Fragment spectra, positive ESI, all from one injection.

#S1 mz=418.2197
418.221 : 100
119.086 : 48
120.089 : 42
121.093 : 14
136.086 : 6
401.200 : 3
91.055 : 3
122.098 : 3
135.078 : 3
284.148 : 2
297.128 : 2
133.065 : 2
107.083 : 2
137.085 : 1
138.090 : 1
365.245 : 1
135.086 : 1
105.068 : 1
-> Small ions: 119.086 C9H11+, 91.055 C7H7+. Observed at 0.6 min.

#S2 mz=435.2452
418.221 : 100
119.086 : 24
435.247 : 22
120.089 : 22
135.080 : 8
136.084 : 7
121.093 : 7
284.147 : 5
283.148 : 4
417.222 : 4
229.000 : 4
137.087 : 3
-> Neutral losses: NH3 to 418.221. Ranked ion formulas (unconfirmed): C18H35N4O8+, score 0.63. Under C18H35N4O8+: fragment formulas: 418.221 C18H32N3O8+, 284.147 C9H22N3O7+, 119.086 C9H11+. Observed at 0.6 min.

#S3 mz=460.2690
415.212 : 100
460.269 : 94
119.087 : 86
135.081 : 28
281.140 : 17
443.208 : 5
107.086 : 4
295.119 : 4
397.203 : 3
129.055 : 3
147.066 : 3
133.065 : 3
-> Ion formula probably C26H38NO6+. Observed at 0.7 min.
Peak assignments: 119.087 = C9H11+; 135.081 = C9H11O+; 281.140 = C15H21O5+; 415.212 = C24H31O6+; 460.269 = precursor

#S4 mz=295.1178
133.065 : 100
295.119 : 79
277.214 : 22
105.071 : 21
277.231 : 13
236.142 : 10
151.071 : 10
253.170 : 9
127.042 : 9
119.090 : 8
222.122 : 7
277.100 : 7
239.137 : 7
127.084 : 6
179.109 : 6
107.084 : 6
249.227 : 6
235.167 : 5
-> Ion formula C15H19O6+; adduct and structure open. A better scan would help confirm this. Observed at 0.8 min.
Peak assignments: 133.065 = C9H9O+; 295.119 = precursor

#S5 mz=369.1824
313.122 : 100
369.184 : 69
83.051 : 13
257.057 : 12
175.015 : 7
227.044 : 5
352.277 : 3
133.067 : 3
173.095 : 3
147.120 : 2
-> Ion formula probably C21H25N2O4+. A better scan would help confirm this. Much of the strong signal is not assigned to this ion. Observed at 0.8 min.

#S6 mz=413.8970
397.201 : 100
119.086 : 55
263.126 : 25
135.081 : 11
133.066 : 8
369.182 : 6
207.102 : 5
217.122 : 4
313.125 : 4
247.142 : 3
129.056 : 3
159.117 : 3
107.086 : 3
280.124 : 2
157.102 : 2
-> Small ions: 135.081 C9H11O+, 119.086 C9H11+. Observed at 0.8 min.

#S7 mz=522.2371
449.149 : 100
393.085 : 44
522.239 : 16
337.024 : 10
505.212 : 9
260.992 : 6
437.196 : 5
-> Ranked ion formulas (unconfirmed): C30H33N3NaO4+, score 0.17. Observed at 0.9 min.

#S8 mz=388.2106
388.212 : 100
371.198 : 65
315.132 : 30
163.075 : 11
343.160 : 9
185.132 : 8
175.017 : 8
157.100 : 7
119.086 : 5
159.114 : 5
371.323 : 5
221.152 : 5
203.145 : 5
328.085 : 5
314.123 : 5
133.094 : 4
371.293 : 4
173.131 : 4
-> Neutral losses: C8H13NO5 to 185.132. Small ions: 119.086 C9H11+. Observed at 0.9 min.

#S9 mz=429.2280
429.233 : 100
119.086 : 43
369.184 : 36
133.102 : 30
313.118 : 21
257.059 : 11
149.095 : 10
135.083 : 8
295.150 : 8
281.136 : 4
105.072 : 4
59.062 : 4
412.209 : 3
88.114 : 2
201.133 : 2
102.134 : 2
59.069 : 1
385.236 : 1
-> Small ions: 133.102 C10H13+, 119.086 C9H11+. Observed at 0.9 min.

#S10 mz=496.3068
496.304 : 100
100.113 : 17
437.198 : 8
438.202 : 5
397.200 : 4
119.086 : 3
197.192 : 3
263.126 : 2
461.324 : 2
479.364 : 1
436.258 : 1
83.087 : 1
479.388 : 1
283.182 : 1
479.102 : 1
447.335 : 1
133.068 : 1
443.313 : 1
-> Small ions: 119.086 C9H11+, 100.113 C6H14N+. Observed at 0.9 min.

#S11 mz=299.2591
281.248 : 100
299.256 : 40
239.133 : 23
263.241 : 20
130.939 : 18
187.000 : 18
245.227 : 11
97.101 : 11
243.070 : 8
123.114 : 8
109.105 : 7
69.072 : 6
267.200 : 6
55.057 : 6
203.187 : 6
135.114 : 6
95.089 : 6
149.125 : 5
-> Ion formula probably C18H35O3+. A better scan would help confirm this. Observed at 0.9 min.
Peak assignments: 97.101 = C7H13+; 245.227 = C18H29+; 281.248 = C18H33O2+; 299.256 = precursor
Structure candidates, most likely first: 16% FA 18:1+1O, CCCCCCCCC1OC1CCCCCCCC(=O)O as [M+H]+; 4% 10-Oxooctadecanoic acid, CCCCCCCCC(=O)CCCCCCCCC(=O)O as [M+H]+; 3% 9,10-Dihydroxystearic acid, CCCCCCCCC(O)C(O)CCCCCCCC(=O)O as [M+H-H2O]+; 77% not listed

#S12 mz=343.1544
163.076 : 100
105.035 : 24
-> Tentatively Di(propylene glycol) dibenzoate, CC(COCC(C)OC(=O)c1ccccc1)OC(=O)c1ccccc1 (C20H22O5, [M+H]+). Observed at 0.9 min.
Peak assignments: 105.035 = C7H5O+; 163.076 = C10H11O2+
Structure candidates for C20H22O5 [M+H]+, most likely first: 69% Di(propylene glycol) dibenzoate, CC(COCC(C)OC(=O)c1ccccc1)OC(=O)c1ccccc1; 9% 2-(2-benzoyloxypropoxy)propyl benzoate, CC(COC(=O)c1ccccc1)OCC(C)OC(=O)c1ccccc1; 8% 3-(3-benzoyloxypropoxy)propyl benzoate, O=C(OCCCOCCCOC(=O)c1ccccc1)c1ccccc1; 8% 2-(1-benzoyloxypropan-2-yloxy)propyl benzoate, CC(COC(=O)c1ccccc1)OC(C)COC(=O)c1ccccc1; 6% not listed

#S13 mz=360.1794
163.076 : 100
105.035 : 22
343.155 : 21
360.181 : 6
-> Tentatively Di(propylene glycol) dibenzoate, CC(COCC(C)OC(=O)c1ccccc1)OC(=O)c1ccccc1 or a related isomer (C20H22O5, [M+NH4]+). Observed at 0.9 min.
Peak assignments: 105.035 = C7H5O+; 163.076 = C10H11O2+; 343.155 = C20H23O5+; 360.181 = precursor
Structure candidates for C20H22O5 [M+NH4]+, most likely first: 40% Di(propylene glycol) dibenzoate, CC(COCC(C)OC(=O)c1ccccc1)OC(=O)c1ccccc1; 8% 3-(3-benzoyloxypropoxy)propyl benzoate, O=C(OCCCOCCCOC(=O)c1ccccc1)c1ccccc1; 4% 2-(2-benzoyloxypropoxy)propyl benzoate, CC(COC(=O)c1ccccc1)OCC(C)OC(=O)c1ccccc1; 3% 2-(1-benzoyloxypropan-2-yloxy)propyl benzoate, CC(COC(=O)c1ccccc1)OC(C)COC(=O)c1ccccc1; 45% not listed

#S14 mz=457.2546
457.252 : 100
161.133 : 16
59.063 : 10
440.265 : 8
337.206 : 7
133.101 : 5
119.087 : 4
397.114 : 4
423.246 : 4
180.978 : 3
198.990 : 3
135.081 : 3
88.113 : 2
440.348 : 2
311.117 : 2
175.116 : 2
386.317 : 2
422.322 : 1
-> Small ions: 161.133 C12H17+, 133.101 C10H13+, 88.113 C5H14N+. Observed at 0.9 min.

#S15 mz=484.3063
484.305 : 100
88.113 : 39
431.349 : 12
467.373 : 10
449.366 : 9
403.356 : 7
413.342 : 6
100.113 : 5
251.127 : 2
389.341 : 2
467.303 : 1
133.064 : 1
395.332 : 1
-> Small ions: 100.113 C6H14N+, 88.113 C5H14N+. Observed at 0.9 min.

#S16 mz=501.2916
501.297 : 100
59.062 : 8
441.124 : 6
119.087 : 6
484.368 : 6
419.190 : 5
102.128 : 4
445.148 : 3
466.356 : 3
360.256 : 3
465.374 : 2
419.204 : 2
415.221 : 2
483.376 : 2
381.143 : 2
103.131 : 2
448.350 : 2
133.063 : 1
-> Small ions: 102.128 C6H16N+. Observed at 0.9 min.

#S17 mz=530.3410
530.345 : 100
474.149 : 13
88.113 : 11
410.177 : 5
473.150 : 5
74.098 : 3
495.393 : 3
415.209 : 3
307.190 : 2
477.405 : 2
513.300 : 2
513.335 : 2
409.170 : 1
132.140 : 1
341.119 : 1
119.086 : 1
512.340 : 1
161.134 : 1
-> Small ions: 161.134 C12H17+, 119.086 C9H11+. Observed at 0.9 min.

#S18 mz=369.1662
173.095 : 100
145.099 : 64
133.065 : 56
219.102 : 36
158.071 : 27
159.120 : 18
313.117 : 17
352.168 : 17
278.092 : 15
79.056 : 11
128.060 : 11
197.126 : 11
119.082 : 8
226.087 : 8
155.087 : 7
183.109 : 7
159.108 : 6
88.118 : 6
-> Ion formula probably C20H26NaO5+. A better scan would help confirm this. Observed at 1.0 min.
Peak assignments: 133.065 = C9H9O+; 158.071 = C9H11NaO+•; 219.102 = C13H15O3+

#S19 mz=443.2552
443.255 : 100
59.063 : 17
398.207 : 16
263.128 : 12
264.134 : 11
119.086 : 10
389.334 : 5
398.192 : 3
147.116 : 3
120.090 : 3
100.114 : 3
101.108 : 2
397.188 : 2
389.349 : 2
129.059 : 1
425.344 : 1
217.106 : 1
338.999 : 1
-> Small ions: 119.086 C9H11+, 101.108 C5H13N2+. Observed at 1.0 min.

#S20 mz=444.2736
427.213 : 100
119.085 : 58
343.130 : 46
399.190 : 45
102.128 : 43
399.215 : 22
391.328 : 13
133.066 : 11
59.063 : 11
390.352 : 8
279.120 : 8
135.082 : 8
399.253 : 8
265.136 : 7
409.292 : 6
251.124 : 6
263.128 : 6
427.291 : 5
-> Neutral losses: C2H7N to 399.215. Small ions: 119.085 C9H11+, 102.128 C6H16N+. Observed at 1.0 min.

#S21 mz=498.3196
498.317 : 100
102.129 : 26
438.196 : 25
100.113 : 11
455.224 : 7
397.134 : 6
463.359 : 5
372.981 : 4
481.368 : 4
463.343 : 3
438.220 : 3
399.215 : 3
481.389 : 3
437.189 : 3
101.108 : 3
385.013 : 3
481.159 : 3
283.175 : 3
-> Small ions: 102.129 C6H16N+, 101.108 C5H13N2+, 100.113 C6H14N+. Observed at 1.0 min.

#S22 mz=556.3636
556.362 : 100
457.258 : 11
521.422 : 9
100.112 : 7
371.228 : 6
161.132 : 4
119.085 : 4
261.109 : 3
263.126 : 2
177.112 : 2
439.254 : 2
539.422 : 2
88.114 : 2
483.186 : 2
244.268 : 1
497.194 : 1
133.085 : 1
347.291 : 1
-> Small ions: 161.132 C12H17+, 119.085 C9H11+, 100.112 C6H14N+. Observed at 1.0 min.

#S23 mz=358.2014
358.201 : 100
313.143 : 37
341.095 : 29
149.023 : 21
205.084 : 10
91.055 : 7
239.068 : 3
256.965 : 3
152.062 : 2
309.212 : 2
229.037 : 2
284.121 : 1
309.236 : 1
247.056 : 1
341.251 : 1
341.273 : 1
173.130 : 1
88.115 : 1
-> Neutral losses: C2H7N to 313.143. Small ions: 91.055 C7H7+. Commonly read as 91.055 (benzyl or tropylium), though other structures fit. Observed at 1.0 min.

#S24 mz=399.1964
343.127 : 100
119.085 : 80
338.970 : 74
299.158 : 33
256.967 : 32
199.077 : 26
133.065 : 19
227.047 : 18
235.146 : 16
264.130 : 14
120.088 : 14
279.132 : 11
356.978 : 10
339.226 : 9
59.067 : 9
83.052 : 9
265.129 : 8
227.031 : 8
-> Small ions: 119.085 C9H11+. Observed at 1.0 min.

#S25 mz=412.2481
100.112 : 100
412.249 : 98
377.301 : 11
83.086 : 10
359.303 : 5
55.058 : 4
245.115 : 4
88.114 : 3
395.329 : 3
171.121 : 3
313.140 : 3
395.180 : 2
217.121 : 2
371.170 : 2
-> Small ions: 100.112 C6H14N+, 83.086 C6H11+. Ranked ion formulas (unconfirmed): C25H34NO4+, score 0.36. Observed at 1.0 min.

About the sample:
Organism or sample type: Homo sapiens
Treatment: rest
Clinical group: healthy control
Material: plasma
Method: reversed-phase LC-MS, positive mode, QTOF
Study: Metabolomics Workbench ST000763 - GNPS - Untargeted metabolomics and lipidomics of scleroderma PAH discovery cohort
